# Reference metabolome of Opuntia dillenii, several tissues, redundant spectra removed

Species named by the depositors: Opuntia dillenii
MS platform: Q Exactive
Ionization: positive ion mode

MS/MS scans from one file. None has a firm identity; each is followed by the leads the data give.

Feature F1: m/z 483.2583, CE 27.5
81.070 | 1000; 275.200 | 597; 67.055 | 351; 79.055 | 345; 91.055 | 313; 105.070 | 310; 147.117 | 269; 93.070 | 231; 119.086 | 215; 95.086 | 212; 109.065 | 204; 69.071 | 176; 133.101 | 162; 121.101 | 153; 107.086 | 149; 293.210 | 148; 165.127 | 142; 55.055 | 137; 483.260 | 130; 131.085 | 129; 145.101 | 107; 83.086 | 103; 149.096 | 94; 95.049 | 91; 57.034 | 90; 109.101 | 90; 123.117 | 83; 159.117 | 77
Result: Main product ions: 275.200 C18H27O2+, 81.070 C6H9+, 79.055 C6H7+, 67.055 C5H7+. Ion formula probably C25H39O9+. Estimated probability 0.81.

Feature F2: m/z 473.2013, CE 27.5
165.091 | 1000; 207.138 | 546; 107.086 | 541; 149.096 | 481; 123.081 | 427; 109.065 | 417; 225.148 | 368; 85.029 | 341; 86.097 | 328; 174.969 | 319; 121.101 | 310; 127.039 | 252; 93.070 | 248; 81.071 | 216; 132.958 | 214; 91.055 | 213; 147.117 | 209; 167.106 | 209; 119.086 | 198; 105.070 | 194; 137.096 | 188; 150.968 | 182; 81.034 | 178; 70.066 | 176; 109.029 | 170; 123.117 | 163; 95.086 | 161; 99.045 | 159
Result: Mass differences fit C12H20O10 to 149.096. By mass alone: 149.096 C10H13O+, 123.081 C8H11O+, 109.065 C7H9O+, 107.086 C8H11+, 85.029 C4H5O2+. No confident formula. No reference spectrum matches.

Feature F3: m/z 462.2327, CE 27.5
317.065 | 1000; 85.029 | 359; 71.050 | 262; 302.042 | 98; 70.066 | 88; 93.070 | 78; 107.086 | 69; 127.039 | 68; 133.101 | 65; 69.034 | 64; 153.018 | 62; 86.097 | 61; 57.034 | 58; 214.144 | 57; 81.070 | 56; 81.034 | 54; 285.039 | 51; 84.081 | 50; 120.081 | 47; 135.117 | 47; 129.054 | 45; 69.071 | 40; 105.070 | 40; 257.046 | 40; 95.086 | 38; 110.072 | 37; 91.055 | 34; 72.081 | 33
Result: By mass alone: 127.039 C6H7O3+, 107.086 C8H11+, 93.070 C7H9+, 85.029 C4H5O2+, 70.066 C4H8N+. No confident formula. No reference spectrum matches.

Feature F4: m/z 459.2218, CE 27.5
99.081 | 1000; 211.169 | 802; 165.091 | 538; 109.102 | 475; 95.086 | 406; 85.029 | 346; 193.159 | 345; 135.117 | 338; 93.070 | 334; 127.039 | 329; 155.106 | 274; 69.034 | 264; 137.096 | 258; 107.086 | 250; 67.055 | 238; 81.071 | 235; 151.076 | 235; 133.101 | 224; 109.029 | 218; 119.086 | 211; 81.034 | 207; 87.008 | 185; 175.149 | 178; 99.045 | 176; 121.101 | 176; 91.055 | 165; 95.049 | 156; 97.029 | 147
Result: Mass differences fit C12H20O10 to 135.117. By mass alone: 135.117 C10H15+, 109.102 C8H13+, 99.081 C6H11O+, 95.086 C7H11+, 85.029 C4H5O2+. No confident formula. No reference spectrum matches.

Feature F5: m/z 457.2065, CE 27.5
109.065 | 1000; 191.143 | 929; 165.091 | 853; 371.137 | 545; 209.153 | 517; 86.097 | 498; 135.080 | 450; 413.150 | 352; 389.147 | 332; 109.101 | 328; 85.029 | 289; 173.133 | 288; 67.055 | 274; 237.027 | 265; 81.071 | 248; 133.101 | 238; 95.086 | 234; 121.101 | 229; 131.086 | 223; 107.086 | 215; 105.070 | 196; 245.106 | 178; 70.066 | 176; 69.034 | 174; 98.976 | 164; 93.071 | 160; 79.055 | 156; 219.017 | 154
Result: Mass differences fit C12H20O10 to 133.101. By mass alone: 173.133 C13H17+, 135.080 C9H11O+, 109.101 C8H13+, 109.065 C7H9O+, 86.097 C5H12N+. Commonly read as 86.097 (leucine or isoleucine immonium), though other structures fit. No confident formula. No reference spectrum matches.

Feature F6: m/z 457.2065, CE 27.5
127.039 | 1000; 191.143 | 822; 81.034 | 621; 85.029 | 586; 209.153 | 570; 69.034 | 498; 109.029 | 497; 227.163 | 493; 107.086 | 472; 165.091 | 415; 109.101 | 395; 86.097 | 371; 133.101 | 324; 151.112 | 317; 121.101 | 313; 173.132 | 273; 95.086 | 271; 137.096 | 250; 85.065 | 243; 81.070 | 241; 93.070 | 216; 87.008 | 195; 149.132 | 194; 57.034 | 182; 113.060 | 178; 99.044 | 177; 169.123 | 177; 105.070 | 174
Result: Mass differences fit C12H20O10 to 133.101. By mass alone: 127.039 C6H7O3+, 109.029 C6H5O2+, 107.086 C8H11+, 85.029 C4H5O2+, 81.034 C5H5O+. No confident formula. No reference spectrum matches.

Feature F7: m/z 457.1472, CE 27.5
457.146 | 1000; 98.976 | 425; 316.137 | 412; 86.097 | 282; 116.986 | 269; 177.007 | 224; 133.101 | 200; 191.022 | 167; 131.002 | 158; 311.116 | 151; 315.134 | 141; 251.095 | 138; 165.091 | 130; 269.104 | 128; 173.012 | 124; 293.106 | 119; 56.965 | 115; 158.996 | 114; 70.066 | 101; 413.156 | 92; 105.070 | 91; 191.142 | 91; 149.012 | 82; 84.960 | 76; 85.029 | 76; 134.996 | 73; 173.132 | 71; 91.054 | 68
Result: By mass alone: 165.091 C10H13O2+, 133.101 C10H13+, 105.070 C8H9+, 86.097 C5H12N+, 85.029 C4H5O2+. Commonly read as 86.097 (leucine or isoleucine immonium), though other structures fit. No confident formula. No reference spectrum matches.

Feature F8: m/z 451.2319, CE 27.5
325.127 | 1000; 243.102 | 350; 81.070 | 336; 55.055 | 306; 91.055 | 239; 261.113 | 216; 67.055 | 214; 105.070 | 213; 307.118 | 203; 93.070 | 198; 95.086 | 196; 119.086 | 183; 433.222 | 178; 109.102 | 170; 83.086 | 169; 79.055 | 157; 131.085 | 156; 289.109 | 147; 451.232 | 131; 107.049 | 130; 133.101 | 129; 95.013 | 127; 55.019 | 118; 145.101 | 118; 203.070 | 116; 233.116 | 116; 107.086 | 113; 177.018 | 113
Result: Mass differences fit H2O to 433.222. Ion formula probably C24H35O8+. Estimated probability 0.53.
